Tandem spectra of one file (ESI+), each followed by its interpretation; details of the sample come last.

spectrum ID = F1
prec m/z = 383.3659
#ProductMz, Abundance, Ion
55.0538, 11.9, C4H7+
57.0693, 38.8, C4H9+
67.0534, 12.4, C5H7+
69.0691, 20.9, C5H9+
71.0847, 22.7, C5H11+
79.0537, 11.9, C6H7+
81.0689, 100.0, C6H9+
83.0846, 23.3, C6H11+
93.0689, 19.3, C7H9+
95.0844, 74.7, C7H11+
97.0641, 11.0, 
97.1005, 13.6, C7H13+
107.0845, 25.6, C8H11+
109.1000, 38.7, C8H13+
119.0847, 9.8, C9H11+
121.1003, 24.7, C9H13+
123.1161, 15.5, C9H15+
133.0999, 13.0, C10H13+
135.1153, 36.4, C10H15+
145.1000, 13.7, C11H13+
147.1153, 18.8, C11H15+
149.0942, 17.4, 
149.1310, 14.5, C11H17+
157.0993, 18.5, C12H13+
159.1159, 12.0, C12H15+
161.0948, 27.4, 
161.1311, 13.2, C12H17+
163.1106, 14.9, 
163.1467, 29.0, C12H19+
175.1099, 28.3, 
175.1465, 9.2, C13H19+
247.2401, 46.8, C18H31+
327.0756, 15.4, 
351.2152, 51.2, 
365.3155, 9.2, 
369.2256, 17.8, 
//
Best ion formula, uncertain: C28H47+. RT 14.7 min.
Possible structures for C28H48O [M+H-H2O]+ (probability): 0.30 Campesterol, CC(C)C(C)CCC(C)C1CCC2C3CC=C4CC(O)CCC4(C)C3CCC12C | 0.70 something else

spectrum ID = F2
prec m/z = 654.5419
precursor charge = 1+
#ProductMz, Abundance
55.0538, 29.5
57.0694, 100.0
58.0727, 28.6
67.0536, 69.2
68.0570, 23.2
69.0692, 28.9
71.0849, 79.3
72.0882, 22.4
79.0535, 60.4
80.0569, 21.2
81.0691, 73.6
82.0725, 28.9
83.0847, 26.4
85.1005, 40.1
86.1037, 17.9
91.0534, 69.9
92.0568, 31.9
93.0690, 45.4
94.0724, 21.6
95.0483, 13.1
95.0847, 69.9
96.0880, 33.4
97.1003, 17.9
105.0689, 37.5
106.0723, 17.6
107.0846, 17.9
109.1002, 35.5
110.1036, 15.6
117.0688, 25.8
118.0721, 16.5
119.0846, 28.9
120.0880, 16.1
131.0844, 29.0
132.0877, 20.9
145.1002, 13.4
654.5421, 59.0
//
Low-mass fragments fit 145.1002 C11H13+, 131.0844 C10H11+, 119.0846 C9H11+, 117.0688 C9H9+, 109.1002 C8H13+, 107.0846 C8H11+, 105.0689 C8H9+, 97.1003 C7H13+, 95.0847 C7H11+, 95.0483 C6H7O+, 93.0690 C7H9+, 91.0534 C7H7+, 85.1005 C6H13+, 83.0847 C6H11+, 81.0691 C6H9+, 79.0535 C6H7+, 71.0849 C5H11+, 69.0692 C5H9+, 67.0536 C5H7+, 57.0694 C4H9+, 55.0538 C4H7+. Ranked ion formulas (unconfirmed): C42H72NO4+ 0.42. RT 14.9 min.

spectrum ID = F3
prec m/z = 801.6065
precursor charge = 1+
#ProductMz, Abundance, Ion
60.0803, 3.9, 
86.0957, 19.4, C5H12N+
87.0991, 4.1, 
104.1062, 3.5, 
124.9990, 10.5, 
184.0725, 100.0, 
185.0759, 27.5, 
186.0770, 18.9, 
//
Best ion formula, uncertain: C42H87N2NaO8P+. This ion alone may not settle the call. RT 14.9 min.

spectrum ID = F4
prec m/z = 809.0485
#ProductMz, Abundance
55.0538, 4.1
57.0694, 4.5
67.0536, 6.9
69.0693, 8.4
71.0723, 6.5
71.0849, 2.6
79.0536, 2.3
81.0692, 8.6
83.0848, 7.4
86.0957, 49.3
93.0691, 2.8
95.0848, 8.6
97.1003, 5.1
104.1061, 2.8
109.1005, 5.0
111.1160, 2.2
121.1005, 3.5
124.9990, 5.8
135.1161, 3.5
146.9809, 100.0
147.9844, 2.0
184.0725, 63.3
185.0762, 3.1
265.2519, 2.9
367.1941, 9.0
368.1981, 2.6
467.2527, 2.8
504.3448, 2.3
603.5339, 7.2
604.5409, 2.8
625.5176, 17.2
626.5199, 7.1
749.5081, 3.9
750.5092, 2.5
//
Low-mass fragments fit 109.1005 C8H13+, 97.1003 C7H13+, 95.0848 C7H11+, 86.0957 C5H12N+, 83.0848 C6H11+, 81.0692 C6H9+, 69.0693 C5H9+, 67.0536 C5H7+. RT 14.9 min.

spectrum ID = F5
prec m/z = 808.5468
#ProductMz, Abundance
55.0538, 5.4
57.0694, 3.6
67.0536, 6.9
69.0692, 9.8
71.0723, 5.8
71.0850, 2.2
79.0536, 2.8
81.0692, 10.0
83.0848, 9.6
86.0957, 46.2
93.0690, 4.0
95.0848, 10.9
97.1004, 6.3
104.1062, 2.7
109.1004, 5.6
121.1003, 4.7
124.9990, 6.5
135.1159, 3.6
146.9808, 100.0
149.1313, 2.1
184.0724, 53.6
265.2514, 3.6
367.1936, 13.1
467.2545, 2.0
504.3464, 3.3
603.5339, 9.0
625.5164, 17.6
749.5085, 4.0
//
Low-mass fragments fit 109.1004 C8H13+, 97.1004 C7H13+, 95.0848 C7H11+, 86.0957 C5H12N+, 83.0848 C6H11+, 81.0692 C6H9+, 69.0692 C5H9+, 67.0536 C5H7+, 55.0538 C4H7+. RT 14.9 min.

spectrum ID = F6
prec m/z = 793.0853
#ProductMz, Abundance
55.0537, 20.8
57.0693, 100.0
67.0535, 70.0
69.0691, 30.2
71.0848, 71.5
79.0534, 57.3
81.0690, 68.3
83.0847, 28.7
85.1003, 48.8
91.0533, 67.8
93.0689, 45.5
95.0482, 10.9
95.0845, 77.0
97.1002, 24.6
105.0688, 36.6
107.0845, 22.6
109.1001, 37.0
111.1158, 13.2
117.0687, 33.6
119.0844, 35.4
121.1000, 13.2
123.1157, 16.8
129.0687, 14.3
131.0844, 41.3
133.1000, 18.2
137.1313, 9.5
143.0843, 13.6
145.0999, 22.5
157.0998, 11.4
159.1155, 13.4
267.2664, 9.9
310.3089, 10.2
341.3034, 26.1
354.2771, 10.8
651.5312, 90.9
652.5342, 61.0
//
Low-mass fragments fit 159.1155 C12H15+, 157.0998 C12H13+, 145.0999 C11H13+, 143.0843 C11H11+, 137.1313 C10H17+, 133.1000 C10H13+, 131.0844 C10H11+, 129.0687 C10H9+, 123.1157 C9H15+, 121.1000 C9H13+, 119.0844 C9H11+, 117.0687 C9H9+, 111.1158 C8H15+, 109.1001 C8H13+, 107.0845 C8H11+, 105.0688 C8H9+, 97.1002 C7H13+, 95.0845 C7H11+, 95.0482 C6H7O+, 93.0689 C7H9+, 91.0533 C7H7+, 85.1003 C6H13+, 83.0847 C6H11+, 81.0690 C6H9+, 79.0534 C6H7+, 71.0848 C5H11+, 69.0691 C5H9+, 67.0535 C5H7+, 57.0693 C4H9+, 55.0537 C4H7+. RT 14.9 min.

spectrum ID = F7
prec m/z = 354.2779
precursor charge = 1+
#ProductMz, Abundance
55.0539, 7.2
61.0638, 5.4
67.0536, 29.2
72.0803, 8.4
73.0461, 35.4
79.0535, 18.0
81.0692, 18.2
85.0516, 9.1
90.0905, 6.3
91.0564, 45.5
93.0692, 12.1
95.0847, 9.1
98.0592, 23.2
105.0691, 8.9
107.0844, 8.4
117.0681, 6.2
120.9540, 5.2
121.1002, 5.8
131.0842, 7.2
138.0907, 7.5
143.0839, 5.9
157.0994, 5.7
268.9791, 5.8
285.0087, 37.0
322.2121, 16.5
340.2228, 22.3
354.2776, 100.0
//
Low-mass fragments fit 157.0994 C12H13+, 143.0839 C11H11+, 138.0907 C8H12NO+, 131.0842 C10H11+, 121.1002 C9H13+, 107.0844 C8H11+, 105.0691 C8H9+, 98.0592 C5H8NO+, 95.0847 C7H11+, 93.0692 C7H9+, 90.0905 C4H12NO+, 81.0692 C6H9+, 79.0535 C6H7+, 72.0803 C4H10N+, 67.0536 C5H7+, 61.0638 C3H9O+, 55.0539 C4H7+. RT 14.9 min.

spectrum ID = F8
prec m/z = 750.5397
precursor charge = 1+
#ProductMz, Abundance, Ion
55.0538, 15.6, C4H7+
57.0331, 9.1, C3H5O+
67.0536, 46.0, C5H7+
69.0692, 24.6, C5H9+
79.0535, 33.7, C6H7+
81.0692, 44.7, C6H9+
83.0847, 12.6, C6H11+
91.0534, 43.4, C7H7+
93.0691, 43.4, C7H9+
95.0847, 32.4, C7H11+
97.0640, 8.0, C6H9O+
105.0690, 23.9, C8H9+
107.0846, 23.7, C8H11+
109.1002, 11.3, C8H13+
117.0690, 18.1, C9H9+
119.0846, 25.4, C9H11+
121.1003, 20.6, C9H13+
129.0539, 11.7, C6H9O3+
129.0688, 9.3, C10H9+
131.0844, 23.7, C10H11+
133.1001, 16.9, C10H13+
135.1157, 12.6, C10H15+
143.0852, 7.6, C11H11+
145.1005, 11.0, C11H13+
146.9808, 100.0, 
147.1160, 10.7, C11H15+
157.1000, 7.4, C12H13+
159.1152, 7.2, C12H15+
184.0723, 24.4, C5H15NO4P+
266.2831, 14.6, C18H36N+
294.3140, 24.4, C20H40N+
359.2565, 53.3, C23H35O3+
364.2602, 17.8, C25H34NO+
387.2881, 51.7, C25H39O3+
392.2905, 23.3, 
626.5176, 17.2, 
//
Ion formula C43H77NO7P+; adduct and structure open. Class: Glycerophospholipids. RT 14.9 min.

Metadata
Instrument: Orbitrap Fusion Lumos
This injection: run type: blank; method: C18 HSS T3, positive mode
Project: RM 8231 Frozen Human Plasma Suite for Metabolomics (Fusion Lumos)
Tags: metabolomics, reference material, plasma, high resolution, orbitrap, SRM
